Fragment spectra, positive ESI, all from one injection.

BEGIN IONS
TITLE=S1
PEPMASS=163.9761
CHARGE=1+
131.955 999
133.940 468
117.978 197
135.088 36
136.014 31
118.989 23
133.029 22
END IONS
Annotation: Reads as inorganic or metal-containing ion. This scan alone may not settle the call. Estimated probability 0.69. Elutes at 1049 s.

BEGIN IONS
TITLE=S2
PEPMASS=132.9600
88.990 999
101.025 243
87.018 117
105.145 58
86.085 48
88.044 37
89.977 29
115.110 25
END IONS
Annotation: Reads as inorganic or metal-containing ion. This scan alone may not settle the call. Estimated probability 0.78. Elutes at 1061 s.

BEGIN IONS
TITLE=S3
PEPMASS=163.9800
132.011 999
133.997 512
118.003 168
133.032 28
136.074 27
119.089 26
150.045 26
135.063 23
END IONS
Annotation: Reads as inorganic or metal-containing ion. This scan alone may not settle the call. Estimated probability 0.78. Elutes at 1061 s.

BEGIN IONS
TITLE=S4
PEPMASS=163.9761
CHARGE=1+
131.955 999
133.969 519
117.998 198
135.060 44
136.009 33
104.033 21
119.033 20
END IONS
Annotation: Reads as inorganic or metal-containing ion. Estimated probability 0.80. Elutes at 1086 s.

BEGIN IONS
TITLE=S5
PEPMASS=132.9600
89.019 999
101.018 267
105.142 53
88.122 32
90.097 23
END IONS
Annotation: Reads as inorganic or metal-containing ion. This scan alone may not settle the call. Estimated probability 0.78. Elutes at 1091 s.

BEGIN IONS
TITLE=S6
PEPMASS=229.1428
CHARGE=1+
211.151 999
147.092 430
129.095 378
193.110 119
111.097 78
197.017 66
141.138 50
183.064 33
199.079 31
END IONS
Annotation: Best ion formula, uncertain: C12H21O4+. This scan alone may not settle the call. Much of the strong signal is not assigned to this ion. Elutes at 1098 s.

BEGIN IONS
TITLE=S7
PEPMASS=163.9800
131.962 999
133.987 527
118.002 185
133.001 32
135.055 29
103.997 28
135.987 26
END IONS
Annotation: Reads as inorganic or metal-containing ion. This scan alone may not settle the call. Estimated probability 0.78. Elutes at 1099 s.

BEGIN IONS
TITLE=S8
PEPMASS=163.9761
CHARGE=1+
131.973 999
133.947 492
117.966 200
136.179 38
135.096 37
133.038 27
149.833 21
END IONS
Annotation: Reads as inorganic or metal-containing ion. This scan alone may not settle the call. Estimated probability 0.69. Elutes at 1118 s.

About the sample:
Instrument: LTQ Orbitrap Velos (Thermo Scientific)
Preparation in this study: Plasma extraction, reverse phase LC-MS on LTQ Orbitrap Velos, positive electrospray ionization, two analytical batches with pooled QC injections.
Run type: pooled QC
Data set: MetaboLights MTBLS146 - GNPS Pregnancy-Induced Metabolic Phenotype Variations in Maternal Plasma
